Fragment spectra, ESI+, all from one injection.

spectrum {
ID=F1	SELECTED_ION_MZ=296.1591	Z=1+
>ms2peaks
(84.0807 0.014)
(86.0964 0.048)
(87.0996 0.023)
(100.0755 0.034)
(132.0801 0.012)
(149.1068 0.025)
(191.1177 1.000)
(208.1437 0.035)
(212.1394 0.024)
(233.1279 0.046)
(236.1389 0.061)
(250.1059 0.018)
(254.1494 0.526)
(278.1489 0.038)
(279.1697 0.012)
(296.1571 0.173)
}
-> Ion formula probably C14H22N3O4+. Estimated probability 0.80. tR 8.2 min.

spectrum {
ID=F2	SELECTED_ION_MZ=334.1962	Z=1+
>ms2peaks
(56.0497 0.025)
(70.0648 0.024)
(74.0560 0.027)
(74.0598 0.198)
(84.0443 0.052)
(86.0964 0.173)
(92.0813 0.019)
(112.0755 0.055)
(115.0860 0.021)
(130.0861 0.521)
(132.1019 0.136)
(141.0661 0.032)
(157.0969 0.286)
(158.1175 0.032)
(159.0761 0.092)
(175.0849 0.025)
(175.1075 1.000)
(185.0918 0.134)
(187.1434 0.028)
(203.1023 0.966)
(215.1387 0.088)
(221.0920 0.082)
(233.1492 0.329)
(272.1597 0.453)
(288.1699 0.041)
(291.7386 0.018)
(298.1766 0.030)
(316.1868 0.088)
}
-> Assigned ions: 272.1597 C12H22N3O4+, 203.1023 C8H15N2O4+, 175.1075 C7H15N2O3+, 130.0861 C6H12NO2+. Tentatively Thr-Thr-Leu, CC(C)CC(NC(=O)C(NC(=O)C(N)C(C)O)C(C)O)C(=O)O or a related isomer (C14H27N3O6, [M+H]+). Estimated probability 0.51. tR 8.2 min.
Possible structures for C14H27N3O6 [M+H]+ (probability): Thr-Thr-Leu, CC(C)CC(NC(=O)C(NC(=O)C(N)C(C)O)C(C)O)C(=O)O: 0.15; Thr-Thr-Ile, CCC(C)C(NC(=O)C(NC(=O)C(N)C(C)O)C(C)O)C(=O)O: 0.11; none of these: 0.74

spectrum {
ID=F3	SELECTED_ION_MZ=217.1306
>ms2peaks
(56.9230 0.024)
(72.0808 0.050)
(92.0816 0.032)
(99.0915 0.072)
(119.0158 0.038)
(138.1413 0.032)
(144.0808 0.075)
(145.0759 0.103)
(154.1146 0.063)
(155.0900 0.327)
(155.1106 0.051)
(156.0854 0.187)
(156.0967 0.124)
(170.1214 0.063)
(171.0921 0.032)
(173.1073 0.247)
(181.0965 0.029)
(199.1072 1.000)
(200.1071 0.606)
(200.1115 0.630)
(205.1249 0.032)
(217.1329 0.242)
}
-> Ion formula probably C11H18N2NaO+. This ion alone may not settle the call. Much of the strong signal is not assigned to this ion. tR 8.2 min.

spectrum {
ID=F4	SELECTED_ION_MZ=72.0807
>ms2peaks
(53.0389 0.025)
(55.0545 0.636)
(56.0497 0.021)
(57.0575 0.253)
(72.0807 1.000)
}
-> The ion is C4H10N+. May be an in-source fragment. Estimated probability 1.00. tR 8.2 min.

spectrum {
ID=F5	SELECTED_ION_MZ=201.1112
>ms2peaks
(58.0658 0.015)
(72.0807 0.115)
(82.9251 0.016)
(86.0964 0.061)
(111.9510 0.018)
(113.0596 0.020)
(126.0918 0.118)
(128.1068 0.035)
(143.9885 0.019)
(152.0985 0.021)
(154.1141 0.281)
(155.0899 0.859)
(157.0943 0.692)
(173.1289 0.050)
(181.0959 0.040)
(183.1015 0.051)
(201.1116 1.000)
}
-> Ion formula probably C10H17O4+. May be an in-source fragment. Much of the strong signal is not assigned to this ion. tR 8.2 min.

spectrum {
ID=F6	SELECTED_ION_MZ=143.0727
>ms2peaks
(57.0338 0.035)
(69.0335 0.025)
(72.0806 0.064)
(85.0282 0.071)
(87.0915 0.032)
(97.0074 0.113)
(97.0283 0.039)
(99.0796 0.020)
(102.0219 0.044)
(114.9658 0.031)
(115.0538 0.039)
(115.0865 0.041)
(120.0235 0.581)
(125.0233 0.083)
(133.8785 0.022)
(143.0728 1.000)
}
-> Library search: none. No formula scored well. Low-mass fragments fit 115.0538 C9H7+. tR 8.2 min.

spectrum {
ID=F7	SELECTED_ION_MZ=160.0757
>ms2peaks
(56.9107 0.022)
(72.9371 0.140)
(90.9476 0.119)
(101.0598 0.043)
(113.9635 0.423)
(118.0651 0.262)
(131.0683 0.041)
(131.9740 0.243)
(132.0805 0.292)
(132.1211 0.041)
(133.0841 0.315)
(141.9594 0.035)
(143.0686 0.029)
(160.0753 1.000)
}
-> Peaks explained: 132.0805 C9H10N+, 118.0651 C8H8N+. The ion is C10H10NO+. tR 8.2 min.

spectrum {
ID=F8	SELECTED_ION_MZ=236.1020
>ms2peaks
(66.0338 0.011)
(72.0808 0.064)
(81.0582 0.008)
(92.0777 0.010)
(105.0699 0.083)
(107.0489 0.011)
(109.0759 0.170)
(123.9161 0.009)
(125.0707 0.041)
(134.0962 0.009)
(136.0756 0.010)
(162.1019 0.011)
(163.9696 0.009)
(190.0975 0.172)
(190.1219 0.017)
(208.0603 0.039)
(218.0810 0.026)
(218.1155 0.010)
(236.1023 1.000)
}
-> Peaks explained: 190.0975 C10H12N3O+, 109.0759 C6H9N2+. Ion formula probably C11H14N3O3+. Estimated probability 0.86. tR 8.3 min.

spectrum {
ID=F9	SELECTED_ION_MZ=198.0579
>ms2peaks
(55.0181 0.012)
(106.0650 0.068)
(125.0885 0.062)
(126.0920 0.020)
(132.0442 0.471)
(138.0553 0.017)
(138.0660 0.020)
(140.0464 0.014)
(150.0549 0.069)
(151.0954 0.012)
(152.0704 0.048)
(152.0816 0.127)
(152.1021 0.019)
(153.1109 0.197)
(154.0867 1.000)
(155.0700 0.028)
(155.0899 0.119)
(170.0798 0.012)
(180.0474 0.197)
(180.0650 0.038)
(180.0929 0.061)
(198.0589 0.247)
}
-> Ion C9H12NO2S+, likely [M+H]+ of C9H11NO2S; structure open. Estimated probability 0.83. tR 8.3 min.
Possible structures for C9H11NO2S [M+H]+ (probability): N-(3,4-dimethoxyphenyl)methanethioamide, COc1ccc(NC=S)cc1OC: 0.11; none of these: 0.89

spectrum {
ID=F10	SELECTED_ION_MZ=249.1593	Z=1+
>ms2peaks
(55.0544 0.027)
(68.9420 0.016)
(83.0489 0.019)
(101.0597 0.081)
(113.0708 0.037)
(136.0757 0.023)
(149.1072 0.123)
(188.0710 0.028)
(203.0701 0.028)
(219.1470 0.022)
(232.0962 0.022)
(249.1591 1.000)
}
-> Ion formula probably C14H21N2O2+. Estimated probability 0.73. tR 8.3 min.

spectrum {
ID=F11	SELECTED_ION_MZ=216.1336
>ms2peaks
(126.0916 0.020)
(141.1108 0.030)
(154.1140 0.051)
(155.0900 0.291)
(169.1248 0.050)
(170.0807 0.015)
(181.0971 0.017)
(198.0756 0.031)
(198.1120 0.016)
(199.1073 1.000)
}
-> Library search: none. Ranked ion formulas (unconfirmed): C9H18N3O3+ 0.91. Top candidate: [M+H]+ of C9H17N3O3. Precursor loses NH3 to 199.1073. tR 8.3 min.

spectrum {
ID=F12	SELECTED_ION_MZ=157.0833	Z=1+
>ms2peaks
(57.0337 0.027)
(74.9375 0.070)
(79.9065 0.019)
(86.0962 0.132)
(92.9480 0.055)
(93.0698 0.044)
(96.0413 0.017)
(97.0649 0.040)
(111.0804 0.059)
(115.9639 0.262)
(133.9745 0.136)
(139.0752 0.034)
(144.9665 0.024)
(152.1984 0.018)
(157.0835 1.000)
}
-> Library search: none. No formula scored well. tR 8.3 min.

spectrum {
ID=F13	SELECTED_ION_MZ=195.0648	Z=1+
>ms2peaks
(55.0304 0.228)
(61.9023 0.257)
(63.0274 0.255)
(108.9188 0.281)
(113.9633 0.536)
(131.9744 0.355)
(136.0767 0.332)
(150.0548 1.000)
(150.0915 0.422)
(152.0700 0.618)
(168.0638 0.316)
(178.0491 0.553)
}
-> The ion is C10H11O4+. A better scan would help confirm this. Much of the strong signal is not assigned to this ion. tR 8.3 min.

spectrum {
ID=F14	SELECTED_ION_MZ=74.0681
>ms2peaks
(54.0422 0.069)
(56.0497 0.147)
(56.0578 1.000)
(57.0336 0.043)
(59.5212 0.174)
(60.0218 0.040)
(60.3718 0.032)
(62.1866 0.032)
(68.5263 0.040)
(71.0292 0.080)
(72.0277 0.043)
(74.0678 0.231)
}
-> Ion formula probably C4H9O+. What was isolated is the M+1 isotope of that ion. tR 8.3 min.

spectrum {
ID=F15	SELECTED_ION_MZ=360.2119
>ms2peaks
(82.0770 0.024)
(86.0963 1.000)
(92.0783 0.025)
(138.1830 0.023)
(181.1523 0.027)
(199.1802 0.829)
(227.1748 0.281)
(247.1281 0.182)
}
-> Peaks explained: 227.1748 C12H23N2O2+, 199.1802 C11H23N2O+, 86.0963 C5H12N+. Ion C16H30N3O6+, likely [M+H]+ of C16H29N3O6; structure open. Estimated probability 0.98. tR 8.3 min.
Possible structures for C16H29N3O6 [M+H]+ (probability): Ile-Ile-Asp, CCC(C)C(N)C(=O)NC(C(=O)NC(CC(=O)O)C(=O)O)C(C)CC: 0.11; Ile-Leu-Asp, CCC(C)C(N)C(=O)NC(CC(C)C)C(=O)NC(CC(=O)O)C(=O)O: 0.09; Leu-Ile-Asp, CCC(C)C(NC(=O)C(N)CC(C)C)C(=O)NC(CC(=O)O)C(=O)O: 0.08; Leu-Leu-Asp, CC(C)CC(N)C(=O)NC(CC(C)C)C(=O)NC(CC(=O)O)C(=O)O: 0.06; none of these: 0.66

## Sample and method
Species: Homo sapiens
Method: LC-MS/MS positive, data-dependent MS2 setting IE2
Material: stool
Treatment: omnivore diet
Extract: lyophilized
Dataset: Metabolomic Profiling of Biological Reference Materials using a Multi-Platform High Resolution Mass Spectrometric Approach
Keywords: Metabolomics, Biofluid
